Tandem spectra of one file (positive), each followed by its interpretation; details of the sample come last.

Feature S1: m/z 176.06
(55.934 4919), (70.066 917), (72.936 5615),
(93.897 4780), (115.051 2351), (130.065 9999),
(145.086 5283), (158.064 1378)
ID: Likely inorganic or metal-containing ion. This scan alone may not settle the call. (p = 0.78). Eluted at 378 s.

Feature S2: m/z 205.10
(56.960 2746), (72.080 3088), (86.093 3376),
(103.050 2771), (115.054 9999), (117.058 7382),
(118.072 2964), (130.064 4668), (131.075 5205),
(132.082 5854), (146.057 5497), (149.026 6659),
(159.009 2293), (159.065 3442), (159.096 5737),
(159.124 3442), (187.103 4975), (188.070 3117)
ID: By mass alone: 159.124 C6H15N4O+, 103.050 C3H7N2O2+. Eluted at 377 s.

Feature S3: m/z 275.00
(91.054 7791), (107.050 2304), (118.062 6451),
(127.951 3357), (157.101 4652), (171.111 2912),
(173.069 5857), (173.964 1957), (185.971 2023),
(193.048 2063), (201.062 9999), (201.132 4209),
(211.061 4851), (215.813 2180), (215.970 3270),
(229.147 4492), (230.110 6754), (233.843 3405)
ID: Likely inorganic or metal-containing ion. This scan alone may not settle the call. (p = 0.78). Eluted at 378 s.

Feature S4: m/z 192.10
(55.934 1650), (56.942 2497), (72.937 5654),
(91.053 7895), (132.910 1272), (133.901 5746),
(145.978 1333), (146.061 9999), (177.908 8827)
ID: Likely inorganic or metal-containing ion. This scan alone may not settle the call. (p = 0.78). Eluted at 376 s.

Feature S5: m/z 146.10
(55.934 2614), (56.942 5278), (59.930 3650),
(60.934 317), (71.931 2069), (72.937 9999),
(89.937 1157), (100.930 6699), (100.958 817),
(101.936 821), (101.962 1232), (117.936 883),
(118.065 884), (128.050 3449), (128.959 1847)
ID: Likely inorganic or metal-containing ion. (p = 0.80). Eluted at 377 s.

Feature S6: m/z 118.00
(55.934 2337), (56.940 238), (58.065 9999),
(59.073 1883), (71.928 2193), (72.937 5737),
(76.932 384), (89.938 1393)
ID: Likely inorganic or metal-containing ion. (p = 0.80). Eluted at 377 s.

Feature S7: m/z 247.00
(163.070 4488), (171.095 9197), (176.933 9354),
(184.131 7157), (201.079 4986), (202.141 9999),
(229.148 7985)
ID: Likely inorganic or metal-containing ion. This scan alone may not settle the call. (p = 0.78). Eluted at 378 s.

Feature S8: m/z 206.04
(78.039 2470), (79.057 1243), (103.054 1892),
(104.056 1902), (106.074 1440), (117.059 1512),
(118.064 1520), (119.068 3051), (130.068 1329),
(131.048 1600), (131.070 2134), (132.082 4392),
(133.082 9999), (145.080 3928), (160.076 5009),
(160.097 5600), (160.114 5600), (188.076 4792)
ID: Unknown. Eluted at 379 s.

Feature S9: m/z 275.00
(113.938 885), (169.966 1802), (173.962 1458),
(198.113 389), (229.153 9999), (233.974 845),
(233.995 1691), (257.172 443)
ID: Likely inorganic or metal-containing ion. This scan alone may not settle the call. (p = 0.78). Eluted at 375 s.

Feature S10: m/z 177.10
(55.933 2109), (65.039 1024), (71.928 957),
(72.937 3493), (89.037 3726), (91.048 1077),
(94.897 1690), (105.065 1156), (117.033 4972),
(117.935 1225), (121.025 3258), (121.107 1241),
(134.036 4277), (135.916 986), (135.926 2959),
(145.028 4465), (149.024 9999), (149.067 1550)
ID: Likely inorganic or metal-containing ion. This scan alone may not settle the call. (p = 0.78). Eluted at 377 s.

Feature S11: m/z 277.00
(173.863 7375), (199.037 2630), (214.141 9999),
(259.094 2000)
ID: Likely inorganic or metal-containing ion. This scan alone may not settle the call. (p = 0.78). Eluted at 377 s.

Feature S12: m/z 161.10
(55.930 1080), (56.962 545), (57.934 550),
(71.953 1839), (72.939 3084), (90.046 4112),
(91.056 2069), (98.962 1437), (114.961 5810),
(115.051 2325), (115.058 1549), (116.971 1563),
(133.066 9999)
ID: Likely inorganic or metal-containing ion. This scan alone may not settle the call. (p = 0.78). Eluted at 377 s.

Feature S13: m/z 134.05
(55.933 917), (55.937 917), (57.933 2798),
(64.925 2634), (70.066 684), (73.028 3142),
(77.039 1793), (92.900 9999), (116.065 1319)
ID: Likely inorganic or metal-containing ion. This scan alone may not settle the call. (p = 0.78). Eluted at 376 s.

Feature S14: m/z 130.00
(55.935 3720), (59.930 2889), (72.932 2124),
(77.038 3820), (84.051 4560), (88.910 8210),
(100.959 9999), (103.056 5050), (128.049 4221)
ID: Likely inorganic or metal-containing ion. (p = 0.80). Eluted at 377 s.

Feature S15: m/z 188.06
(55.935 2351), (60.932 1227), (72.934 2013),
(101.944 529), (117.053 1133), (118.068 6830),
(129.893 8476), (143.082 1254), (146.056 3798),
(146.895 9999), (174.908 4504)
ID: Likely inorganic or metal-containing ion. (p = 0.80). Eluted at 376 s.

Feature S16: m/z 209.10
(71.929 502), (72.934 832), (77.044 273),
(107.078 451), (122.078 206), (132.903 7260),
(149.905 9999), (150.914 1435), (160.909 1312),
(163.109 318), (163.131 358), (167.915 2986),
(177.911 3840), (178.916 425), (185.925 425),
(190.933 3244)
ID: Likely inorganic or metal-containing ion. (p = 0.80). Eluted at 378 s.

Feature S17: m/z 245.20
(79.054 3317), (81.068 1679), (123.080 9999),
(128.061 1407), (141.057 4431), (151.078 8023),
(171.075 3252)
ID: Likely inorganic or metal-containing ion. This scan alone may not settle the call. (p = 0.78). Eluted at 378 s.

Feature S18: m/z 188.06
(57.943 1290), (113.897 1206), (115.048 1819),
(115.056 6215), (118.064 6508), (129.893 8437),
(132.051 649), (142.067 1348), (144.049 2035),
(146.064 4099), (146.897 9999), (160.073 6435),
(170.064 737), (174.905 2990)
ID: Likely inorganic or metal-containing ion. This scan alone may not settle the call. (p = 0.78). Eluted at 379 s.

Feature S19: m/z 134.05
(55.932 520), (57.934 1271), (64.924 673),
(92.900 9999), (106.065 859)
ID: Likely inorganic or metal-containing ion. (p = 0.80). Eluted at 379 s.

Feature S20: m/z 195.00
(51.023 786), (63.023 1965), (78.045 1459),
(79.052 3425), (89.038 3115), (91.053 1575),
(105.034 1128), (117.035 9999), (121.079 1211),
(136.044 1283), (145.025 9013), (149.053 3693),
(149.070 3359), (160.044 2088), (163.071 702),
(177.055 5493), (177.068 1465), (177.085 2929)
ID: Not annotated. Eluted at 378 s.

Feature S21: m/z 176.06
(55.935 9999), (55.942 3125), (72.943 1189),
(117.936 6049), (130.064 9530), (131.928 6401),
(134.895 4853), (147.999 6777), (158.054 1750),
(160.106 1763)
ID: Likely inorganic or metal-containing ion. This scan alone may not settle the call. (p = 0.78). Eluted at 376 s.

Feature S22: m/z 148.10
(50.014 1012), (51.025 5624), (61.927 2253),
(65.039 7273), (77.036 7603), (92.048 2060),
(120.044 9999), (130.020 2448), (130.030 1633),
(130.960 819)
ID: Likely inorganic or metal-containing ion. This scan alone may not settle the call. (p = 0.77). Eluted at 376 s.

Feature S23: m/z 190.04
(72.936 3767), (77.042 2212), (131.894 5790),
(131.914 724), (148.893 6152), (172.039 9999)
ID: Likely inorganic or metal-containing ion. This scan alone may not settle the call. (p = 0.78). Eluted at 379 s.

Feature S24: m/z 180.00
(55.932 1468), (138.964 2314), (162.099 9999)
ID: Likely inorganic or metal-containing ion. This scan alone may not settle the call. (p = 0.78). Eluted at 377 s.

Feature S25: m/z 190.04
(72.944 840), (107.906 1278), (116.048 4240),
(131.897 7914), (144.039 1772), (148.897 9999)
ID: Likely inorganic or metal-containing ion. This scan alone may not settle the call. (p = 0.78) The spectrum may be mixed. Eluted at 376 s.

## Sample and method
Species: Mus musculus
MS platform: ABI Sciex 5600 TripleTOF
Study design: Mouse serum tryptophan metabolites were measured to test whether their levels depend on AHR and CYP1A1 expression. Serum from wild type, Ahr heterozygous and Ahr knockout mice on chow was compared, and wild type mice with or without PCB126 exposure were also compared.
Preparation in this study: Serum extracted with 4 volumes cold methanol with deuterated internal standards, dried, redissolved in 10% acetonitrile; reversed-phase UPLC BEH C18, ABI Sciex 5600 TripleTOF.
Treatment: none (chow diet)
Material: serum
Genotype: wild type
Sample: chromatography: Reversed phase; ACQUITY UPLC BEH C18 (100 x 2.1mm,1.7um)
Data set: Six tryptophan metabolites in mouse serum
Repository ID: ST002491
